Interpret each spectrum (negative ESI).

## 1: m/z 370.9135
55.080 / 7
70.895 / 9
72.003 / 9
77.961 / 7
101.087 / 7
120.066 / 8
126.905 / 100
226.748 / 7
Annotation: Likely inorganic or metal-containing ion. Eluted at 55.4 min. Collision energy 37.

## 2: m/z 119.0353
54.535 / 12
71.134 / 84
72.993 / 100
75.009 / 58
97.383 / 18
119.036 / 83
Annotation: The ion is C4H7O4-. Eluted at 55.6 min. Collision energy 37.
Peaks: 72.993: C2HO3- loss of C2H6O; 75.009: C2H3O3- loss of C2H4O; 119.036: C4H7O4- (precursor)

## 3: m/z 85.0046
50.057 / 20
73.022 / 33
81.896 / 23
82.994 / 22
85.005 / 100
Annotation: Best ion formula, uncertain: C2HN2O2-. Eluted at 55.5 min. Collision energy 37.

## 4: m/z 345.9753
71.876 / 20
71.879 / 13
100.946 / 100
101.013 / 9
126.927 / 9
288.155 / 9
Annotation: Likely inorganic or metal-containing ion. Eluted at 55.7 min. Collision energy 37.

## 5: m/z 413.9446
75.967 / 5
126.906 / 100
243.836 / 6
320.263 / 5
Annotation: Likely inorganic or metal-containing ion. Eluted at 55.4 min. Collision energy 37.

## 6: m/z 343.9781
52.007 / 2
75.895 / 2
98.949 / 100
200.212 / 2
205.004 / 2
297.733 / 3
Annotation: Likely inorganic or metal-containing ion. Eluted at 55.6 min. Collision energy 37.

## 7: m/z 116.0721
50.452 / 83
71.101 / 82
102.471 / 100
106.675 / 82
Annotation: The ion is C5H10NO2-. A better scan would help confirm this. Some main peaks are unassigned, so the spectrum may be mixed. The spectrum may be mixed. Eluted at 55.7 min. Collision energy 37.

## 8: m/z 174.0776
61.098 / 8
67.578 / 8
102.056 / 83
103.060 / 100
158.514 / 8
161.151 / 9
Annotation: C7H12NO4-; most likely C7H13NO4 as [M-H]-. No structure assigned. Some main peaks are unassigned, so the spectrum may be mixed. Eluted at 55.8 min. Collision energy 37.

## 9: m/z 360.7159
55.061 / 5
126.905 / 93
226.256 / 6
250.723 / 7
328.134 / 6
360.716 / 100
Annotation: Likely inorganic or metal-containing ion. Eluted at 55.7 min. Collision energy 37.

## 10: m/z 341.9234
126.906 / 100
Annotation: Likely inorganic or metal-containing ion. Eluted at 55.6 min. Collision energy 37.

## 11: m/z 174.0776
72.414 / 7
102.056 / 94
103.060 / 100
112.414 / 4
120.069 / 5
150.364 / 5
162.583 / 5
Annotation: C7H12NO4-; most likely C7H13NO4 as [M-H]-. No structure assigned. Some main peaks are unassigned, so the spectrum may be mixed. Eluted at 55.4 min. Collision energy 37.

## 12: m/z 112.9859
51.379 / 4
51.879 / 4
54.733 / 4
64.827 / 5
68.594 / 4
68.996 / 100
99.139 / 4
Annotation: C2F3O2-; most likely C2HF3O2 as [M-H]-. No structure assigned. Likely class: Carboxylic acids and derivatives. A better scan would help confirm this. Eluted at 55.7 min. Collision energy 37.
Structure candidates for C2HF3O2 [M-H]-, most likely first: Trifluoroacetic acid, O=C(O)C(F)(F)F, p=48%; 2,2-difluoro-2-hydroxyacetyl fluoride, O=C(F)C(O)(F)F, p=9%; 3,3,4-trifluorodioxetane, FC1OOC1(F)F, p=4%; something else, p=39%
Peaks: 68.996: CF3- loss of CO2

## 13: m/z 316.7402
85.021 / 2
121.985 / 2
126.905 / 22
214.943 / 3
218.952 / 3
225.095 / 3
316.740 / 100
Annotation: Likely inorganic or metal-containing ion. Eluted at 55.6 min. Collision energy 37.

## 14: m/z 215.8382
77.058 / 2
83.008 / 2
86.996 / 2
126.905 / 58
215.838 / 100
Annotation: Likely inorganic or metal-containing ion. Eluted at 55.8 min. Collision energy 37.

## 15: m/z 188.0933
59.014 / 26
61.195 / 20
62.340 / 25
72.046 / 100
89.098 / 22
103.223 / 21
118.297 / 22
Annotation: C8H14NO4-; most likely C8H15NO4 as [M-H]-. No structure assigned. Eluted at 55.2 min. Collision energy 37.
Structure candidates for C8H15NO4 [M-H]-, most likely first: castanospermine, OC1CN2CCC(O)C2C(O)C1O, p=34%; something else, p=66%
Peaks: 59.014: C2H3O2- loss of C6H11NO2; 72.046: C3H6NO- loss of C5H8O3; 89.098: C5H13O- loss of C3HNO3

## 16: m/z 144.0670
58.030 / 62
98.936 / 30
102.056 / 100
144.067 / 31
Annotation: Tentatively 4-acetamidobutanoate, CC(=O)NCCCC(=O)O or a related isomer (C6H11NO3, [M-H]-). Likely class: Carboxylic acids and derivatives. Eluted at 55.7 min. Collision energy 37.
Structure candidates for C6H11NO3 [M-H]-, most likely first: 4-acetamidobutanoate, CC(=O)NCCCC(=O)O, p=43%; 2-acetamidobutanoic acid, CCC(NC(C)=O)C(=O)O, p=12%; something else, p=45%
Peaks: 58.030: C2H4NO- loss of C4H6O2; 102.056: C4H8NO2- loss of C2H2O; 144.067: C6H10NO3- (precursor)

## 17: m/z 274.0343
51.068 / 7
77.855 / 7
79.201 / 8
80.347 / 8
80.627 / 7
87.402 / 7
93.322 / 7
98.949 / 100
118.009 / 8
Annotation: Likely inorganic or metal-containing ion. A better scan would help confirm this. Eluted at 55.3 min. Collision energy 37.

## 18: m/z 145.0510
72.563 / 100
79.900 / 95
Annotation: The ion is C6H9O4-. A better scan would help confirm this. Some main peaks are unassigned, so the spectrum may be mixed. Eluted at 55.6 min. Collision energy 37.

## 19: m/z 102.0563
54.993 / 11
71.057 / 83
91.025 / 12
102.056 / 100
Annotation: The ion is C4H8NO2-. Some main peaks are unassigned, so the spectrum may be mixed. Eluted at 55.7 min. Collision energy 37.

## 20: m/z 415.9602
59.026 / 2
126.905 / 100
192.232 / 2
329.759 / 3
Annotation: Likely inorganic or metal-containing ion. Eluted at 55.4 min. Collision energy 37.

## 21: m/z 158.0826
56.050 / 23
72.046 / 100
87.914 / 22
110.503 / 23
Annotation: C7H12NO3-; most likely C7H13NO3 as [M-H]-. No structure assigned. Eluted at 55.7 min. Collision energy 37.
Peaks: 72.046: C3H6NO- loss of C4H6O2

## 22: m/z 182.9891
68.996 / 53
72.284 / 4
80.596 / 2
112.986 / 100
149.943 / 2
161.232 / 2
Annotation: The ion is C3HF6O2-. Eluted at 55.8 min. Collision energy 37.
Peaks: 68.996: CF3- loss of C2HF3O2; 112.986: C2F3O2- loss of CHF3

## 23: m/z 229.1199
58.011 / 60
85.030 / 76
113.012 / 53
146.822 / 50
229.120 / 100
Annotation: Best ion formula, uncertain: C10H17N2O4-. Eluted at 55.6 min. Collision energy 37.
Peaks: 85.030: C4H5O2- loss of C6H12N2O2; 113.012: C4H3NO3-•; 229.120: C10H17N2O4- (precursor)

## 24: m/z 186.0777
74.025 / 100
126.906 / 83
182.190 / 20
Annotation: The ion is C8H12NO4-. Eluted at 55.6 min. Collision energy 37.

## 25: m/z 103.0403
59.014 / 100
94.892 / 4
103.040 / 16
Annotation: The ion is C4H7O3-. A better scan would help confirm this. Eluted at 55.2 min. Collision energy 37.
Peaks: 59.014: C2H3O2- loss of C2H4O; 103.040: C4H7O3- (precursor)

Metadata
Organism: Mus musculus
MS platform: Thermo Q Exactive Plus Orbitrap
Study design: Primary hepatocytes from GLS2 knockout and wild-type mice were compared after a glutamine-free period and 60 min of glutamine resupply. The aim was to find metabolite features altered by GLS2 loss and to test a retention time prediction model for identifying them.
Preparation in this study: Hepatocytes extracted on dry ice with 80:20 methanol:water, dried, reconstituted in acetonitrile:methanol:water; mixed mode HILICpak VT50 2D column, Q Exactive Plus, negative ESI, full MS 65-975 m/z.
Time: 60 min after glutamine
Genotype: wild type
Treatment: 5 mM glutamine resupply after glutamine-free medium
Material: primary hepatocytes
Study: GLS2KO vs WT mouse hepatocytes
Accession: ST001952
